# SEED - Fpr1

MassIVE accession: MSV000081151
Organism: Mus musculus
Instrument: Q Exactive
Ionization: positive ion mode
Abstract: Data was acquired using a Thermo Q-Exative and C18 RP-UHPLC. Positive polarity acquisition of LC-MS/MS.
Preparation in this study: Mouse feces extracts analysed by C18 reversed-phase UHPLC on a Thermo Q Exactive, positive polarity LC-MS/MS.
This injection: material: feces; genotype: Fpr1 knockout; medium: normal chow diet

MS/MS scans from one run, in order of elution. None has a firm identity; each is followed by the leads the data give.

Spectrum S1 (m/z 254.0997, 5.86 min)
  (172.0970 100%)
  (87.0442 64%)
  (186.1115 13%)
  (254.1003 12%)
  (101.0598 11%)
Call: [M+Na]+ of C10H17NO5; best candidate, uncertain: 2-[acetyl(2-acetyloxyethyl)amino]ethyl acetate, CC(=O)OCCN(CCOC(C)=O)C(C)=O. Class: Carboxylic acids and derivatives. Confidence 0.65.
Chance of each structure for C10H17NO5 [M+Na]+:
  2-[acetyl(2-acetyloxyethyl)amino]ethyl acetate, CC(=O)OCCN(CCOC(C)=O)C(C)=O: 0.65
  not listed: 0.35
Fragment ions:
  254.1003 = C10H17NNaO5+ precursor
  172.0970 = C8H14NO3+ loss of C2H3NaO2
  101.0598 = C5H9O2+ loss of C5H8NNaO3
  87.0442 = C4H7O2+ loss of C6H10NNaO3

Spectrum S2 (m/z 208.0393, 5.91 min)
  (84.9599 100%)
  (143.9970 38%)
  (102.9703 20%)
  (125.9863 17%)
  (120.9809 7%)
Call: Likely calcium adduct ion: CaC7H10N3O2+. Confidence 0.80.

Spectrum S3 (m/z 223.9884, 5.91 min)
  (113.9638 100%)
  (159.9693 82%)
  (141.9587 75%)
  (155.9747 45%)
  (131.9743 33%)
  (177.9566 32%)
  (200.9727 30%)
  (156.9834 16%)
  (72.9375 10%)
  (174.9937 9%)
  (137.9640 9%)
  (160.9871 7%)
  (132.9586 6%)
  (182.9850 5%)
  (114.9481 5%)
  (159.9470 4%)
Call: Likely inorganic or metal-containing ion. Confidence 0.80.

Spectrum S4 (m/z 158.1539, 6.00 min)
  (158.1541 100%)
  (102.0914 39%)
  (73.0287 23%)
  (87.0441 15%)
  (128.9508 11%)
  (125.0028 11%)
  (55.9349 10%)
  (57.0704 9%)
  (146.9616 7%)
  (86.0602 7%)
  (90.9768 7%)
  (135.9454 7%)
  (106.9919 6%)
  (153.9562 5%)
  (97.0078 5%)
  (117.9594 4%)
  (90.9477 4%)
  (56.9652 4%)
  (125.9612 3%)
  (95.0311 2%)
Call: Likely formula C9H19NO ([M+H]+, ion C9H20NO+).

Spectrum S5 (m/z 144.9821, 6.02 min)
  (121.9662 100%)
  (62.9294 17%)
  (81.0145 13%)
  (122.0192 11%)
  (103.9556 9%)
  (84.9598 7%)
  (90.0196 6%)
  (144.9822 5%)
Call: Likely inorganic or metal-containing ion. Confidence 0.80.

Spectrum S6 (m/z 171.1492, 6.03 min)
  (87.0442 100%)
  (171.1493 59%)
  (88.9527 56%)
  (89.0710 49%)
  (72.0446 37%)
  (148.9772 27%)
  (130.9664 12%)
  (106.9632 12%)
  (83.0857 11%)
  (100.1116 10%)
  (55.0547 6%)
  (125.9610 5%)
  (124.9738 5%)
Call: Likely formula C9H18N2O ([M+H]+, ion C9H19N2O+). Some main peaks are unassigned, so the spectrum may be mixed.

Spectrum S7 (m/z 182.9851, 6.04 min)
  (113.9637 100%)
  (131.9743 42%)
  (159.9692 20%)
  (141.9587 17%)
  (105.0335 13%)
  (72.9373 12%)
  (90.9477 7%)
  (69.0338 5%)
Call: Likely inorganic or metal-containing ion. Confidence 0.80.

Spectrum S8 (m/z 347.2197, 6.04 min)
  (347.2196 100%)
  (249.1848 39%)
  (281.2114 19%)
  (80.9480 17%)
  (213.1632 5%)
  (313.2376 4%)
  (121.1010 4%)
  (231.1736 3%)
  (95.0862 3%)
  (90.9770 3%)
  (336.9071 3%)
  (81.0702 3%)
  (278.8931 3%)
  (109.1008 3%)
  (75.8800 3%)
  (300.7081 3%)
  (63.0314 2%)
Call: Fragments with one fitting formula: 121.1010 C9H13+, 109.1008 C8H13+, 95.0862 C7H11+, 81.0702 C6H9+. No formula scored well. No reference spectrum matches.

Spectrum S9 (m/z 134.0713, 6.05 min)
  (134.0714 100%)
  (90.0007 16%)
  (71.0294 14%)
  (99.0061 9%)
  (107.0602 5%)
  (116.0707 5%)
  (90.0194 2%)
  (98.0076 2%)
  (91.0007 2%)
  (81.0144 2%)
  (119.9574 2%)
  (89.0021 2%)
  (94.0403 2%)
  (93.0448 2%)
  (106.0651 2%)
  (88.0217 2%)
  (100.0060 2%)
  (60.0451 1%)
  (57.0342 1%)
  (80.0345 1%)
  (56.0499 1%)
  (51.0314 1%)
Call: Tentative composition C7H8N3+.

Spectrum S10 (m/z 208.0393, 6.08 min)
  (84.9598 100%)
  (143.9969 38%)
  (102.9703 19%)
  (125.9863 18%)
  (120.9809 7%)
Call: Likely calcium adduct ion: CaC7H10N3O2+. Confidence 0.80.

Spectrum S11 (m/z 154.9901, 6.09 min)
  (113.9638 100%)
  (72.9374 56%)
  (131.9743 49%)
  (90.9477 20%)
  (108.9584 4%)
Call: Likely inorganic or metal-containing ion. Confidence 0.80.

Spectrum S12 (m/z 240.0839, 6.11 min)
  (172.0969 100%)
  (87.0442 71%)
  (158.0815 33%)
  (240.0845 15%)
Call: Tentative composition C9H15NNaO5+. Another ion of the same compound would help confirm this. Confidence 0.68.
Fragment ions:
  240.0845 = C9H15NNaO5+ precursor
  172.0969 = C8H14NO3+ loss of CHNaO2
  158.0815 = C7H12NO3+ loss of C2H3NaO2
  87.0442 = C4H7O2+ loss of C5H8NNaO3

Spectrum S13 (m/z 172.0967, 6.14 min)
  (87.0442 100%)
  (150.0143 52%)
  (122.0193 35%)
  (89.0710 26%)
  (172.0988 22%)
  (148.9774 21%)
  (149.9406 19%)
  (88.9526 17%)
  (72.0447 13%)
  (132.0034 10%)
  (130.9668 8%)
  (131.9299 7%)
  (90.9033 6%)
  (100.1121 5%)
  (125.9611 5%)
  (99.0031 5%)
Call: Tentative composition C8H14NO3+. Some main peaks are unassigned, so the spectrum may be mixed.

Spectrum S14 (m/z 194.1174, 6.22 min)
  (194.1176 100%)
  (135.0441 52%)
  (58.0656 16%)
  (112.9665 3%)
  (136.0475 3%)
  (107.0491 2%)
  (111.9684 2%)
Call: [M]+ of C11H16NO2; best candidate, uncertain: (4-carboxyphenyl)methyl-trimethylazanium, C[N+](C)(C)Cc1ccc(C(=O)O)cc1. Confidence 0.58.
Chance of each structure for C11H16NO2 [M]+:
  (4-carboxyphenyl)methyl-trimethylazanium, C[N+](C)(C)Cc1ccc(C(=O)O)cc1: 0.58
  (3-carboxyphenyl)methyl-trimethylazanium, C[N+](C)(C)Cc1cccc(C(=O)O)c1: 0.06
  not listed: 0.36
Fragment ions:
  194.1176 = C11H16NO2+ precursor
  135.0441 = C8H7O2+ loss of C3H9N
  107.0491 = C7H7O+ loss of C4H9NO
  58.0656 = C3H8N+ loss of C8H8O2

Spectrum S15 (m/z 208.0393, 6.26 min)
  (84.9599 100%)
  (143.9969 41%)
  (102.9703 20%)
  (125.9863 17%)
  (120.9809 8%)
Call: Likely calcium adduct ion: CaC7H10N3O2+. Confidence 0.80.

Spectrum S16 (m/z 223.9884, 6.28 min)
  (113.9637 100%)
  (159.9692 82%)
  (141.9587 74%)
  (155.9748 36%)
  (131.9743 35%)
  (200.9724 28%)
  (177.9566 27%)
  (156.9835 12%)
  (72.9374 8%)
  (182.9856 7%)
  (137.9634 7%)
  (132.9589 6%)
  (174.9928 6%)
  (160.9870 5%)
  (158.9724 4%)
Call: Likely inorganic or metal-containing ion. Confidence 0.80.
